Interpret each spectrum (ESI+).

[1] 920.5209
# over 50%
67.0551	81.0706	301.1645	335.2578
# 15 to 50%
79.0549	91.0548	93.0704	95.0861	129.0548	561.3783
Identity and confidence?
Ion formula probably C45H78NO18+. (p = 0.63). Energy setting: 27.5.
Peaks:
  561.3783 C33H53O7+
  335.2578 C21H35O3+
  301.1645 C15H25O6+
  129.0548 C6H9O3+
  95.0861 C7H11+
  93.0704 C7H9+
  91.0548 C7H7+
  81.0706 C6H9+
  79.0549 C6H7+
  67.0551 C5H7+

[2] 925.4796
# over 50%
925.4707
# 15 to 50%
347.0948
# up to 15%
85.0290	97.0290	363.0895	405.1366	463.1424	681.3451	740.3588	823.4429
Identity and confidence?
Small ions: 97.0290 C5H5O2+, 85.0290 C4H5O2+. Energy setting: 27.5.

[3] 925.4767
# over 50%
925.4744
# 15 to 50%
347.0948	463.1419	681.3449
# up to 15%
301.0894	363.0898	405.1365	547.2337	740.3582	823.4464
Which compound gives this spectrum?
[M+Na]+ of C45H74O18; a weak lead is Yuccoside C, CC1CCC2(OC1)OC1CC3C4CCC5CC(OC6OC(CO)C(OC7OC(CO)C(O)C(O)C7OC7OC(CO)C(O)C(O)C7O)C(O)C6O)CCC5(C)C4CCC3(C)C1C2C or something close to it. (p = 0.51). Energy setting: 27.5.
Peaks:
  925.4744 C45H74NaO18+ precursor
  740.3582 C35H57NaO15+•
  681.3449 C33H54NaO13+
  463.1419 C17H28NaO13+
  405.1365 C15H26NaO11+
  363.0898 C12H20NaO11+
  347.0948 C12H20NaO10+
  301.0894 C11H18NaO8+

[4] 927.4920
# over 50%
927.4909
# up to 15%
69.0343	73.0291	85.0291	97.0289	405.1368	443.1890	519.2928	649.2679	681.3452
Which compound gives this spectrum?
C45H76NaO18+; most likely C45H76O18 as [M+Na]+. No structure assigned. (p = 0.86). Energy setting: 27.5.
Peaks:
  927.4909 C45H76NaO18+ precursor
  681.3452 C33H54NaO13+
  649.2679 C27H46NaO16+
  519.2928 C27H44NaO8+
  443.1890 C19H32NaO10+
  405.1368 C15H26NaO11+
  97.0289 C5H5O2+
  85.0291 C4H5O2+
  73.0291 C3H5O2+
  69.0343 C4H5O+

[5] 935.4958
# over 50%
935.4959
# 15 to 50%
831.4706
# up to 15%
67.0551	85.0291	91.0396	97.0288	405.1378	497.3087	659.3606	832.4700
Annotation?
Ion formula probably C47H76NaO17+. (p = 0.60). Energy setting: 27.5.
Peaks:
  935.4959 C47H76NaO17+ precursor
  831.4706 C40H72NaO16+
  659.3606 C31H56NaO13+
  497.3087 C25H46NaO8+
  405.1378 C15H26NaO11+
  97.0288 C5H5O2+
  91.0396 C3H7O3+
  85.0291 C4H5O2+
  67.0551 C5H7+

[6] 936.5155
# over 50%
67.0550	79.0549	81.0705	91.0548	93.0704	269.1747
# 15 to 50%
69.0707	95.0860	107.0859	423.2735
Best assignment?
Ion formula probably C45H78NO19+. (p = 0.63). Energy setting: 27.5.
Peaks:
  423.2735 C24H39O6+
  269.1747 C15H25O4+
  107.0859 C8H11+
  95.0860 C7H11+
  93.0704 C7H9+
  91.0548 C7H7+
  81.0705 C6H9+
  79.0549 C6H7+
  69.0707 C5H9+
  67.0550 C5H7+

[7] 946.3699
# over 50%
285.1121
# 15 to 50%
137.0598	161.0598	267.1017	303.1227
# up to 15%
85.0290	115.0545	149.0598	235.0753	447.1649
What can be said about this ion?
Small ions: 115.0545 C9H7+, 85.0290 C4H5O2+. Energy setting: 27.5.

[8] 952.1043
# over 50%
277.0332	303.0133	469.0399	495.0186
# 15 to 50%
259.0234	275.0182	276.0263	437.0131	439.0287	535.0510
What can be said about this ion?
[M+NH4]+ of C41H26O26; a weak lead is Castalagin, O=C1OCC2OC(=O)c3cc(O)c(O)c(O)c3-c3c(O)c(O)c(O)c4c3C(=O)OC(C2OC(=O)c2cc(O)c(O)c(O)c2-c2c1cc(O)c(O)c2O)C1OC(=O)c2c-4c(O)c(O)c(O)c2C1O or something close to it. Likely class: Tannins. (p = 0.52). Energy setting: 27.5.
Ranked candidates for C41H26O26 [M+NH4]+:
  Castalagin, O=C1OCC2OC(=O)c3cc(O)c(O)c(O)c3-c3c(O)c(O)c(O)c4c3C(=O)OC(C2OC(=O)c2cc(O)c(O)c(O)c2-c2c1cc(O)c(O)c2O)C1OC(=O)c2c-4c(O)c(O)c(O)c2C1O 0.38
  O=C1OCC2OC(=O)c3cc(O)c(O)c(O)c3-c3c(O)c(O)c(O)c4c3C(=O)OC(C2OC(=O)c2cc(O)c(O)c(O)c2-c2cc1c(O)c(O)c2O)C1OC(=O)c2c-4c(O)c(O)c(O)c2C1O 0.04
  O=C1OC2C(COC(=O)c3cc(O)c(O)c(O)c3-c3cc1c(O)c(O)c3O)OC(=O)c1cc(O)c(O)c(O)c1-c1c(O)c(O)c(O)c3c1C(=O)OC2C1OC(=O)c2c-3c(O)c(O)c(O)c2C1O 0.04
  other 0.54
Peaks:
  535.0510 C26H15O13+
  469.0399 C22H13O12+
  439.0287 C21H11O11+
  276.0263 C13H8O7+•
  275.0182 C13H7O7+
  259.0234 C13H7O6+

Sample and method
Species named by the depositors: Callistemon rigidus
Acquired on: Q Exactive
Data set: Reference metabolome of Callistemon rigidus, several tissues, redundant spectra removed
